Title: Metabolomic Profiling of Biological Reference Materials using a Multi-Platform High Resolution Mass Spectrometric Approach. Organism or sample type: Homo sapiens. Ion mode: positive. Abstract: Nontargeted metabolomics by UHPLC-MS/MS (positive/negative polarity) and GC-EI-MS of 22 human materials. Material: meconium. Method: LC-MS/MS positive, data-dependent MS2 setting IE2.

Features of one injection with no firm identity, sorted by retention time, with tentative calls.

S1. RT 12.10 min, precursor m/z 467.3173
S [above 25% of base peak]: m/z 413.2861 [C27H41OS+], 109.1010 [C8H13+], 148.0035, 340.2717, 128.0177, 107.0852 [C8H11+], 145.1010 [C11H13+], 119.0853 [C9H11+], 95.0854 [C7H11+], 81.0699 [C6H9+], 133.1007 [C10H13+], 159.1164 [C12H15+], 121.1009 [C9H13+], 449.1789, 147.1170 [C11H15+], 449.3049, 338.2559, 149.0958 [C10H13O+]
Call: Best ion formula, uncertain: C27H47O4S+. Class: Steroids and steroid derivatives.
Structure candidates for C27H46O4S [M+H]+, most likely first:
  cholesterol sulfate, CC(C)CCCC(C)C1CCC2C3CC=C4CC(OS(=O)(=O)O)CCC4(C)C3CCC12C 0.26
  other 0.74

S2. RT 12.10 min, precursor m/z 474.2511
M [5-25%]: m/z 81.0699 [C6H9+], 95.0855 [C7H11+], 130.0497 [C5H8NO3+], 159.0802 [C11H11O+], 168.0645 [C8H10NO3+]
S [above 25% of base peak]: m/z 126.0218 [C2H8NO3S+], 171.0800 [C12H11O+], 126.0548 [C6H8NO2+], 349.2156, 204.0865 [C8H14NO5+], 138.0547 [C7H8NO2+], 317.2105 [C20H29O3+], 456.2371, 331.2054, 438.2290 [C23H36NO5S+], 122.0268 [C3H8NO2S+], 253.1579 [C18H21O+], 93.0698 [C7H9+]
Call: Best ion formula, uncertain: C23H40NO7S+.

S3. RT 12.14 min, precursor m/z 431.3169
M [5-25%]: m/z 253.1954 [C19H25+], 95.0854 [C7H11+], 81.0696 [C6H9+], 97.1011 [C7H13+], 69.0699 [C5H9+], 76.0392, 109.1012 [C8H13+], 159.1170 [C12H15+], 203.0818, 107.0856 [C8H11+]
S [above 25% of base peak]: m/z 431.3164 [C27H43O4+ precursor], 413.3020, 287.2002 [C19H27O2+], 367.2989 [C26H39O+], 271.2047 [C19H27O+], 395.2952 [C27H39O2+], 269.1892 [C19H25O+], 338.2556
Call: Composition C27H43O4+; not identified further. Class: Steroids and steroid derivatives.

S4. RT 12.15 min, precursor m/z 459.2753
S [above 25% of base peak]: m/z 395.2566 [C26H35O3+], 441.2578, 239.1787 [C18H23+], 285.1843 [C19H25O2+], 377.2472 [C26H33O2+], 423.2484, 413.2652, 109.1011 [C8H13+], 95.0854 [C7H11+], 283.1694 [C19H23O2+], 107.0853 [C8H11+], 81.0698 [C6H9+], 147.1167 [C11H15+], 165.0910 [C10H13O2+], 191.1062 [C12H15O2+], 145.1010 [C11H13+], 133.1008 [C10H13+], 361.2881
Call: Best ion formula, uncertain: C27H39O6+. This ion alone may not settle the call.

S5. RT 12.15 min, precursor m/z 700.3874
W [below 5%]: m/z 144.0655, 98.0598, 92.0807
M [5-25%]: m/z 186.0758 [C8H12NO4+], 126.0550 [C6H8NO2+]
S [above 25% of base peak]: m/z 138.0548 [C7H8NO2+], 168.0653 [C8H10NO3+], 204.0864 [C8H14NO5+], 366.1387 [C14H24NO10+]
Call: Best ion formula, uncertain: C35H58NO13+.

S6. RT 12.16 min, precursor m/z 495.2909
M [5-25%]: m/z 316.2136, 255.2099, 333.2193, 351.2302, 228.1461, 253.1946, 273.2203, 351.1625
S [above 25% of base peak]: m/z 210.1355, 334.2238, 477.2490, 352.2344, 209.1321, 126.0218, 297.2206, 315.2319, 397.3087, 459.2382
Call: No formula scored well. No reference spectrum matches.

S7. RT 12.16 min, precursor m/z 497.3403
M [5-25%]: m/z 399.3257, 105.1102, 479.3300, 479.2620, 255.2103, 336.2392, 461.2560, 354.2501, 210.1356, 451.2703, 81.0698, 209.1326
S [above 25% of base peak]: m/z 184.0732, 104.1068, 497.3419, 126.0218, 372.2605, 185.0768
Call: Best ion formula, uncertain: C24H51NO7P+. Class: Glycerophospholipids. The selected precursor is its M+1 isotope peak.

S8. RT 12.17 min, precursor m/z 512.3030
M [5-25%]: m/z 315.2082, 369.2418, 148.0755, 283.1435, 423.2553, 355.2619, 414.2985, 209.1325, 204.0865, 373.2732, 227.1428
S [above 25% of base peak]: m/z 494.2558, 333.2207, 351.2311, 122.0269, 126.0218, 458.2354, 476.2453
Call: No formula scored well. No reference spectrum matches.

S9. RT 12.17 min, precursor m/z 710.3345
W [below 5%]: m/z 127.0388, 98.0599, 96.0443, 97.0285, 331.2267
M [5-25%]: m/z 138.0549 [C7H8NO2+], 168.0656 [C8H10NO3+], 60.0446 [C2H6NO+], 84.0443 [C4H6NO+]
S [above 25% of base peak]: m/z 204.0864 [C8H14NO5+], 186.0759 [C8H12NO4+], 126.0549 [C6H8NO2+], 144.0654 [C6H10NO3+]
Call: Best ion formula, uncertain: C33H53NNaO14+. This ion alone may not settle the call.

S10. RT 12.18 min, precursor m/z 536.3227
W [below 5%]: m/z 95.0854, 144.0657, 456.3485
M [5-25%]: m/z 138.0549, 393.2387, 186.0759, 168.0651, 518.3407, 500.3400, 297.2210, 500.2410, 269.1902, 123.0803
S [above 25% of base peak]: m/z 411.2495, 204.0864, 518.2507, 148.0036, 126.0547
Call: Fragments with one fitting formula: 168.0651 C8H10NO3+, 138.0549 C7H8NO2+, 126.0547 C6H8NO2+, 123.0803 C8H11O+. No formula scored well. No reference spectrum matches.

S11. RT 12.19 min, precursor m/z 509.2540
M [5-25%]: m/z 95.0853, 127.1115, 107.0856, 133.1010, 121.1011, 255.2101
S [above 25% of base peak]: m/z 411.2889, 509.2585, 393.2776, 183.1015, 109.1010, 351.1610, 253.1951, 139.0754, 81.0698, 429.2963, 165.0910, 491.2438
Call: Precursor loses H2O to 491.2438, SO3 to 429.2963. Fragments with one fitting formula: 165.0910 C10H13O2+, 139.0754 C8H11O2+, 133.1010 C10H13+, 127.1115 C8H15O+, 121.1011 C9H13+, 109.1010 C8H13+, 107.0856 C8H11+, 95.0853 C7H11+, 81.0698 C6H9+. Candidate ion formulas, none certain: C27H41O7S+ (score 0.10, explains 89%). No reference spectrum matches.

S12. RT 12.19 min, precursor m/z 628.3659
M [5-25%]: m/z 592.3391, 574.3231 [C28H48NO11+], 319.2411 [C24H31+], 109.1012 [C8H13+], 123.1163 [C9H15+], 610.3732, 125.0958 [C8H13O+], 92.0799, 119.0857 [C9H11+], 121.1010 [C9H13+], 227.1423 [C16H19O+], 159.1156, 186.0758 [C8H12NO4+]
S [above 25% of base peak]: m/z 412.2834, 204.0862 [C8H14NO5+], 430.2955 [C26H40NO4+], 337.2515 [C24H33O+], 126.0548 [C6H8NO2+]
Call: Ion C32H54NO11+, likely [M+H]+ of C32H53NO11; structure open. This scan alone may not settle the call.

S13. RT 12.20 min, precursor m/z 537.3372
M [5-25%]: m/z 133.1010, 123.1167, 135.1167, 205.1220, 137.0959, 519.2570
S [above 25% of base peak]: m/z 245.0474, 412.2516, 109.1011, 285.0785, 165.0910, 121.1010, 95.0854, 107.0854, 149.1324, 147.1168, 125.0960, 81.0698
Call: Fragments with one fitting formula: 165.0910 C10H13O2+, 149.1324 C11H17+, 147.1168 C11H15+, 137.0959 C9H13O+, 135.1167 C10H15+, 133.1010 C10H13+, 125.0960 C8H13O+, 123.1167 C9H15+, 121.1010 C9H13+, 109.1011 C8H13+, 107.0854 C8H11+, 95.0854 C7H11+, 81.0698 C6H9+. No formula scored well. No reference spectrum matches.

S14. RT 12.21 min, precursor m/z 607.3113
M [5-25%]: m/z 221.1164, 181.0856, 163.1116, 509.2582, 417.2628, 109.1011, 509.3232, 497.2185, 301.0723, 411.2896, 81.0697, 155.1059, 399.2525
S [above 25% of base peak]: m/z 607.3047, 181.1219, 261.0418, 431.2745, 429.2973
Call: Fragments with one fitting formula: 163.1116 C11H15O+, 109.1011 C8H13+, 81.0697 C6H9+. No formula scored well. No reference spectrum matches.

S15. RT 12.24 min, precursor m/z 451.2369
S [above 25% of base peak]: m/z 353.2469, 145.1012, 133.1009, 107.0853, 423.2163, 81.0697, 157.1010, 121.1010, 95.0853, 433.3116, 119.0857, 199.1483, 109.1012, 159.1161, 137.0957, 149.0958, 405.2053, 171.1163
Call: Fragments with one fitting formula: 171.1163 C13H15+, 159.1161 C12H15+, 157.1010 C12H13+, 149.0958 C10H13O+, 145.1012 C11H13+, 137.0957 C9H13O+, 133.1009 C10H13+, 121.1010 C9H13+, 119.0857 C9H11+, 109.1012 C8H13+, 107.0853 C8H11+, 95.0853 C7H11+, 81.0697 C6H9+. No formula scored well. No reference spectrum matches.

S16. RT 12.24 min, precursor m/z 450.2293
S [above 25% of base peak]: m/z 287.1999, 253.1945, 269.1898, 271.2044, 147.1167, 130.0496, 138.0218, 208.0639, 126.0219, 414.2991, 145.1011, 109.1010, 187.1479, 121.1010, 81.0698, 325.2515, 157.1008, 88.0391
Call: Candidate ion formulas, none certain: C24H36NO5S+ (score 0.63, explains 95%). Assuming C24H36NO5S+: assigned ions: 325.2515 C23H33O+, 287.1999 C19H27O2+, 271.2044 C19H27O+, 269.1898 C19H25O+, 253.1945 C19H25+, 208.0639 C7H14NO4S+, 187.1479 C14H19+, 157.1008 C12H13+, 147.1167 C11H15+, 145.1011 C11H13+, 138.0218 C3H8NO3S+, 130.0496 C5H8NO3+, 126.0219 C2H8NO3S+, 121.1010 C9H13+, 109.1010 C8H13+, 88.0391 C3H6NO2+, 81.0698 C6H9+. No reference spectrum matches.

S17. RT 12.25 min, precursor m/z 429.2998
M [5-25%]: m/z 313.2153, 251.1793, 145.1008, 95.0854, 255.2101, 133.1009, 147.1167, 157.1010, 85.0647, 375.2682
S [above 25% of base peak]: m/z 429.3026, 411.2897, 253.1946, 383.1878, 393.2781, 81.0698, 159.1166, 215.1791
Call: Precursor loses H2O to 411.2897, 2 H2O to 393.2781, 3 H2O to 375.2682. Fragments with one fitting formula: 159.1166 C12H15+, 157.1010 C12H13+, 147.1167 C11H15+, 145.1008 C11H13+, 133.1009 C10H13+, 95.0854 C7H11+, 85.0647 C5H9O+, 81.0698 C6H9+. No formula scored well. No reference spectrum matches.

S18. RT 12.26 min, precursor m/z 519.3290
S [above 25% of base peak]: m/z 245.0475, 109.1011 [C8H13+], 165.0911 [C10H13O2+], 501.3283, 107.0854 [C8H11+], 95.0855 [C7H11+], 149.0958 [C10H13O+], 121.1011 [C9H13+], 483.3150, 123.0805 [C8H11O+], 285.0793, 137.0961 [C9H13O+], 81.0698 [C6H9+], 133.1011 [C10H13+], 147.1164 [C11H15+], 465.3034, 205.1218 [C13H17O2+], 155.1066 [C9H15O2+]
Call: Composition C30H47O7+; not identified further.

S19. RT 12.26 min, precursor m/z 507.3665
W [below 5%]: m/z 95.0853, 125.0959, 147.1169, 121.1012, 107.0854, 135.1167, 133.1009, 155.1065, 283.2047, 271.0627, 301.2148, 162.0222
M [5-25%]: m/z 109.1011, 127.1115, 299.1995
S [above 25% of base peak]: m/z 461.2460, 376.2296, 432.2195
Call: Best ion formula, uncertain: C30H51O6+. This spectrum alone may not be enough to confirm it. Much of the strong signal is not assigned to this ion.

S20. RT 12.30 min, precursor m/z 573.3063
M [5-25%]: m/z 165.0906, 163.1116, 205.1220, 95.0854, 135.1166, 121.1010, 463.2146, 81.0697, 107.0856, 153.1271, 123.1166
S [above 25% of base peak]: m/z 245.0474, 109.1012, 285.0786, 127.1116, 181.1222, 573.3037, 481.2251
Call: Fragments with one fitting formula: 163.1116 C11H15O+, 153.1271 C10H17O+, 135.1166 C10H15+, 127.1116 C8H15O+, 123.1166 C9H15+, 121.1010 C9H13+, 109.1012 C8H13+, 107.0856 C8H11+, 95.0854 C7H11+, 81.0697 C6H9+. Candidate ion formulas, none certain: C33H41N4O5+ (score 0.10, explains 100%). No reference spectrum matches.

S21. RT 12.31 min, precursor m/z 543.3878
M [5-25%]: m/z 107.0855 [C8H11+], 155.1064 [C9H15O2+], 359.2207
S [above 25% of base peak]: m/z 445.2933 [C27H41O5+], 463.3033 [C27H43O6+], 271.0623, 81.0698 [C6H9+], 109.1013 [C8H13+], 95.0853 [C7H11+], 159.1165 [C12H15+], 85.0649 [C5H9O+], 121.1011 [C9H13+], 133.1013 [C10H13+], 143.1061 [C8H15O2+], 127.1116 [C8H15O+], 409.2713, 269.1897 [C19H25O+], 427.2826 [C27H39O4+]
Call: Ion C30H55O8+, likely [M+H]+ of C30H54O8; structure open.

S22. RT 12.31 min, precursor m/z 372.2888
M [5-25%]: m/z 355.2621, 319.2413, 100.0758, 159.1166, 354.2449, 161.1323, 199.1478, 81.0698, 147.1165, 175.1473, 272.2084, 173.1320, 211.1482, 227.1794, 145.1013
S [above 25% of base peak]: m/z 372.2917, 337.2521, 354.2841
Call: Precursor loses NH3 to 355.2621, H2O + NH3 to 337.2521. Fragments with one fitting formula: 173.1320 C13H17+, 161.1323 C12H17+, 159.1166 C12H15+, 147.1165 C11H15+, 145.1013 C11H13+, 100.0758 C5H10NO+, 81.0698 C6H9+. No formula scored well. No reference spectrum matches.

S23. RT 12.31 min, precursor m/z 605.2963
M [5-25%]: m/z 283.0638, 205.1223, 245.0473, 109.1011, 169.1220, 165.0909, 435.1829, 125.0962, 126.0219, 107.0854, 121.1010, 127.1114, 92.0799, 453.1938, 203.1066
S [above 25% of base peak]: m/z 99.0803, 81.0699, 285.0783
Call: Fragments with one fitting formula: 169.1220 C10H17O2+, 165.0909 C10H13O2+, 127.1114 C8H15O+, 125.0962 C8H13O+, 121.1010 C9H13+, 109.1011 C8H13+, 107.0854 C8H11+, 99.0803 C6H11O+, 81.0699 C6H9+. No formula scored well. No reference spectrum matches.

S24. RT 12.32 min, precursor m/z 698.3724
W [below 5%]: m/z 600.3494, 144.0653, 98.0597
M [5-25%]: m/z 186.0759 [C8H12NO4+], 126.0547 [C6H8NO2+]
S [above 25% of base peak]: m/z 138.0548 [C7H8NO2+], 168.0653 [C8H10NO3+], 204.0864 [C8H14NO5+], 366.1386 [C14H24NO10+]
Call: Best ion formula, uncertain: C35H56NO13+.

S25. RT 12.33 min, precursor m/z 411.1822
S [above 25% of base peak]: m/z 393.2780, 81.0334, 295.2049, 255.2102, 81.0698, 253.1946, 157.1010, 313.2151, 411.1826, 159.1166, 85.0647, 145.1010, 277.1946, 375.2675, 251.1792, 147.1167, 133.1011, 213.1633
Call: Fragments with one fitting formula: 159.1166 C12H15+, 157.1010 C12H13+, 147.1167 C11H15+, 145.1010 C11H13+, 133.1011 C10H13+, 85.0647 C5H9O+, 81.0698 C6H9+, 81.0334 C5H5O+. No formula scored well. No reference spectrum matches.
